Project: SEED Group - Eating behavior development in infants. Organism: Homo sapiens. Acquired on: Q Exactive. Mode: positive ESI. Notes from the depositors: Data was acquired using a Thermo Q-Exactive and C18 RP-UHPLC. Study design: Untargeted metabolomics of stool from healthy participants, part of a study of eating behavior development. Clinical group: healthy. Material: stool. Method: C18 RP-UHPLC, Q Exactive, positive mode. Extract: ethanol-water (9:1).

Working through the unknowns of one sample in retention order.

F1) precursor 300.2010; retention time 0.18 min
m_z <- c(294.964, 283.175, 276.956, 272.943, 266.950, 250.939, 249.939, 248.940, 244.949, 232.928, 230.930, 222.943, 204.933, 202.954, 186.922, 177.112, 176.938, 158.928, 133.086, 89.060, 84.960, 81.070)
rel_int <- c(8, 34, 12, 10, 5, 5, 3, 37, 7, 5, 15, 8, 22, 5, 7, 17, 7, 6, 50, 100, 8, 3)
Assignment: Likely Hexaethylene glycol, OCCOCCOCCOCCOCCOCCO (C12H26O7, [M+NH4]+). (p = 0.83).
Fragment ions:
  283.175 = C12H27O7+ loss of NH3
  89.060 = C4H9O2+ (piece *CCOCCO)
Chance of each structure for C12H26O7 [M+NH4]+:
  Hexaethylene glycol, OCCOCCOCCOCCOCCOCCO 83%
  other 17%

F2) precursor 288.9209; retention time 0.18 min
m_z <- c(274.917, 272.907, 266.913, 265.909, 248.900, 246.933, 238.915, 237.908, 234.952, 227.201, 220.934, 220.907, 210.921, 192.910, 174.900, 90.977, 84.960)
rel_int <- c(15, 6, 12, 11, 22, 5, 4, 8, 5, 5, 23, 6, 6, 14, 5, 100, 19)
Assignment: Reads as inorganic or metal-containing ion. (p = 0.80)

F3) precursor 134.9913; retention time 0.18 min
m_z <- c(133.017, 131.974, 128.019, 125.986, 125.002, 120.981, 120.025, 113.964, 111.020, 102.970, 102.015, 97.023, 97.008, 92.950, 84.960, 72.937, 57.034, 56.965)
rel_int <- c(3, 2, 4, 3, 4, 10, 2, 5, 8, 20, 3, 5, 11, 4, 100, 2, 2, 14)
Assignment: Reads as inorganic or metal-containing ion. A better scan would help confirm this. (p = 0.78)

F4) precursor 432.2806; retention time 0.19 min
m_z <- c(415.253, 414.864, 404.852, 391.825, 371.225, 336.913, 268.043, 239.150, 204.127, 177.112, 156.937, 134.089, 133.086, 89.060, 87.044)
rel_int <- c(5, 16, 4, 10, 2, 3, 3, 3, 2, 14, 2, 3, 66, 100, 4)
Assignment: Likely Nonaethylene glycol, OCCOCCOCCOCCOCCOCCOCCOCCOCCO (C18H38O10, [M+NH4]+). (p = 0.86).
Fragment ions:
  415.253 = C18H39O10+ loss of NH3
  177.112 = C8H17O4+ (piece *CCOCCOCCOCCO)
  89.060 = C4H9O2+ (piece *CCOCCO)
Chance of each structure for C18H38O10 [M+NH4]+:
  Nonaethylene glycol, OCCOCCOCCOCCOCCOCCOCCOCCOCCO 86%
  other 14%

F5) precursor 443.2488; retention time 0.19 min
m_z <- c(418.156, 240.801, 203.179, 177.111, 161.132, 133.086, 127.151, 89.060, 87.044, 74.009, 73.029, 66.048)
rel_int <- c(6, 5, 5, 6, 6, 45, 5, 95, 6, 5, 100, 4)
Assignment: Ion C19H39O11+, likely [M+H]+ of C19H38O11; structure open. (p = 0.76).
Fragment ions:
  203.179 = C15H23+
  177.111 = C8H17O4+
  161.132 = C12H17+
  89.060 = C4H9O2+
  87.044 = C4H7O2+
  73.029 = C3H5O2+
Chance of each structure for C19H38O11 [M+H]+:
  O=COCCOCCOCCOCCOCCOCCOCCOCCOCCO (in silico) 17%
  O=C(O)CCOCCOCCOCCOCCOCCOCCOCCOCCO 5%
  other 78%

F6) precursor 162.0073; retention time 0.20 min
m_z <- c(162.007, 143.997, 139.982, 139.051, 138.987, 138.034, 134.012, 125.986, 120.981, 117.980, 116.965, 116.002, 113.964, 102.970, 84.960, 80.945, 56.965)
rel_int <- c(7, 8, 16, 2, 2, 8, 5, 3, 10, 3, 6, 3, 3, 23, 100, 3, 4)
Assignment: Reads as metal adduct ion. (p = 0.64)

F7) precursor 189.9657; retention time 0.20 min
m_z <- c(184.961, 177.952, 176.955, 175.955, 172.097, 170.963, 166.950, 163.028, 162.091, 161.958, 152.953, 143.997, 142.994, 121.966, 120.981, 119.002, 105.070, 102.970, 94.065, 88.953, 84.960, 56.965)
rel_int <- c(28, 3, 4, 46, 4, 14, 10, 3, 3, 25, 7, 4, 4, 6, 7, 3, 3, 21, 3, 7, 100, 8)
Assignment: Reads as inorganic or metal-containing ion. (p = 0.80)

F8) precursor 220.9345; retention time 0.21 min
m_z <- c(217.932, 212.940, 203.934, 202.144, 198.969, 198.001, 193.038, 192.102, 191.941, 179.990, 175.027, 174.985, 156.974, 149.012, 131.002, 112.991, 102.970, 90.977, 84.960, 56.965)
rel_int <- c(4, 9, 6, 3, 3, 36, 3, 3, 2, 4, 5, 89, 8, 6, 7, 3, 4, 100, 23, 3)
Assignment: Reads as inorganic or metal-containing ion. (p = 0.80)

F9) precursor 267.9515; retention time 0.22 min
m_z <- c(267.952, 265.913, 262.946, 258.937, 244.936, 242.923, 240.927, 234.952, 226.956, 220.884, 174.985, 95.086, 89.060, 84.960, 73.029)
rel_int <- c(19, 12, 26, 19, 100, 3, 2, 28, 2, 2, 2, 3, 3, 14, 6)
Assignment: Reads as inorganic or metal-containing ion. (p = 0.80)

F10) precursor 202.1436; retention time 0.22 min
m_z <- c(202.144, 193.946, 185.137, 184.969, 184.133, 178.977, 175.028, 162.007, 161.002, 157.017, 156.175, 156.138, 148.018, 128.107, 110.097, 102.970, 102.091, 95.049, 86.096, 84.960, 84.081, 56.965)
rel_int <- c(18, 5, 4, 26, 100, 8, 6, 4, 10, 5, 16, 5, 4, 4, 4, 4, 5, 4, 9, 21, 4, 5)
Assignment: Best ion formula, uncertain: C10H20NO3+. (p = 0.88).
Fragment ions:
  202.144 = C10H20NO3+ precursor
  184.133 = C10H18NO2+ loss of H2O
  156.138 = C9H18NO+ loss of CH2O2
  110.097 = C7H12N+ loss of C3H8O3
  102.091 = C5H12NO+
  95.049 = C6H7O+
  86.096 = C5H12N+

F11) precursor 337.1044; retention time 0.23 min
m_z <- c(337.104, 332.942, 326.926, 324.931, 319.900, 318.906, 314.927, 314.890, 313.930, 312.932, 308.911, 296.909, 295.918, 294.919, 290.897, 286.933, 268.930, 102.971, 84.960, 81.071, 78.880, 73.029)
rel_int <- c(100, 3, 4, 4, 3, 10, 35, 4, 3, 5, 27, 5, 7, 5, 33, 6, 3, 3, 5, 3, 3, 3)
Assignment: The ion is C18H18NaO5+. This ion alone may not settle the call.

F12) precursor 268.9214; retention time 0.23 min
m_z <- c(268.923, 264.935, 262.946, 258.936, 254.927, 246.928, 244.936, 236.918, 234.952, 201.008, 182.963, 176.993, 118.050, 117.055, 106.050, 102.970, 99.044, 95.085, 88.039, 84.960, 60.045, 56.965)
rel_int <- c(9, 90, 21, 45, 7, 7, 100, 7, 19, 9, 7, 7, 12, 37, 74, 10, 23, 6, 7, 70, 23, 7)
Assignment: Reads as inorganic or metal-containing ion. (p = 0.80)

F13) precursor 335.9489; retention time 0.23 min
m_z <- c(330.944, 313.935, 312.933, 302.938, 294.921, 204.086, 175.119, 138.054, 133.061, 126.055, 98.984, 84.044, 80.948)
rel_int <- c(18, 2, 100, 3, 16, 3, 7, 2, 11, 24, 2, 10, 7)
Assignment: Reads as inorganic or metal-containing ion. A better scan would help confirm this. (p = 0.78)

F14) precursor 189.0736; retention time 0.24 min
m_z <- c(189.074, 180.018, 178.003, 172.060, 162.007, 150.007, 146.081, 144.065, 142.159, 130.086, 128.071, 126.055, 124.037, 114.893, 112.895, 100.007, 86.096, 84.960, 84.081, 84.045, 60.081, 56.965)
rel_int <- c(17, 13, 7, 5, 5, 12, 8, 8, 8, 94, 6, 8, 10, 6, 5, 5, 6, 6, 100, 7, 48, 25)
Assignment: Small ions: 144.065 C6H10NO3+, 84.081 C5H10N+, 84.045 C4H6NO+.

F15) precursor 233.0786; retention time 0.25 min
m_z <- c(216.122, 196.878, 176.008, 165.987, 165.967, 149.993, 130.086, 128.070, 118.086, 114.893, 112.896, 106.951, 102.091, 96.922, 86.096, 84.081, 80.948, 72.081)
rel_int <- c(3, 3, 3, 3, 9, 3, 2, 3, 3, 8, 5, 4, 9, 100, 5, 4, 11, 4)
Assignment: Best ion formula, uncertain: C11H14NaO4+. This ion alone may not settle the call. Some main peaks are unassigned, so the spectrum may be mixed.

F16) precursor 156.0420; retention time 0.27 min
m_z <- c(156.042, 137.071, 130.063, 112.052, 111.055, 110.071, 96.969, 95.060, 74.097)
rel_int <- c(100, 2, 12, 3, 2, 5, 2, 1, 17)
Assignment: Precursor loses CO2 to 112.052, C3H9N to 96.969.

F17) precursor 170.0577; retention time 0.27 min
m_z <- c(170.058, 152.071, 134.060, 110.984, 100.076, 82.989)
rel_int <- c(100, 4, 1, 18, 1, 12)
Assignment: Ion C6H13KNO2+, likely [M+K]+ of C6H13NO2; structure open. This ion alone may not settle the call. (p = 0.86).
Fragment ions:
  170.058 = C6H13KNO2+ precursor
  110.984 = C3H4KO2+ loss of C3H9N
  100.076 = C5H10NO+ loss of CH3KO
  82.989 = C2H4KO+ loss of C4H9NO

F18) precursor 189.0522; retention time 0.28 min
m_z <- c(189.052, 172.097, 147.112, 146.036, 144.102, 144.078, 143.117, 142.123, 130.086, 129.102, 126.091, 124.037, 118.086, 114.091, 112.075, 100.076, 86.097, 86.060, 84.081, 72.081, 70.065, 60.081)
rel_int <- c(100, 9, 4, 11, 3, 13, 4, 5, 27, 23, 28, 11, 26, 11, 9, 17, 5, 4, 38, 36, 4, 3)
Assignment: Small ions: 100.076 C5H10NO+, 86.060 C4H8NO+, 84.081 C5H10N+, 72.081 C4H10N+, 70.065 C4H8N+, 60.081 C3H10N+.

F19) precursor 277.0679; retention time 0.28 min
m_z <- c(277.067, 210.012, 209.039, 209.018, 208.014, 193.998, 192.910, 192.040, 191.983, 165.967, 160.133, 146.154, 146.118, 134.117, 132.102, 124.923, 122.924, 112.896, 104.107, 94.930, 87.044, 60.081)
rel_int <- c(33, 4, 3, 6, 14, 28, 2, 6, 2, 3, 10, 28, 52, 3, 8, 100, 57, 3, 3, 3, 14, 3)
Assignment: The ion is C12H14NaO6+. This ion alone may not settle the call. Some main peaks are unassigned, so the spectrum may be mixed.

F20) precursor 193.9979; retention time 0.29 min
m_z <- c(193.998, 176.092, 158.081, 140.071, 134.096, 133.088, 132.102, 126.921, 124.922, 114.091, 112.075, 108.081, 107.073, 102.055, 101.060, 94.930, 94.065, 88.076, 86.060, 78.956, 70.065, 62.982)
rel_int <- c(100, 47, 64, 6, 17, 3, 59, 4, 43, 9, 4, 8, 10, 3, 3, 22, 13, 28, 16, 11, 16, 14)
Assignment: No confident match or formula.

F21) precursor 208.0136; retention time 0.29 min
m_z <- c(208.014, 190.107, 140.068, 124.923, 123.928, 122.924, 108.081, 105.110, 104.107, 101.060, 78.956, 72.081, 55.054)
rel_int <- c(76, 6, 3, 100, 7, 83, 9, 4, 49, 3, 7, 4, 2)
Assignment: Reads as inorganic or metal-containing ion. (p = 0.80)

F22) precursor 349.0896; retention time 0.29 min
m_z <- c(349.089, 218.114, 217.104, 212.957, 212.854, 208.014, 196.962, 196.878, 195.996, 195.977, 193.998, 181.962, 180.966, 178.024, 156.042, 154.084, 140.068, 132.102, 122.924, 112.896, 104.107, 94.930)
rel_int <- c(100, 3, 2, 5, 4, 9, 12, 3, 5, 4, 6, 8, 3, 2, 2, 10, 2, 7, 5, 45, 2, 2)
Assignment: Best ion formula, uncertain: C15H18NaO8+. A better scan would help confirm this.
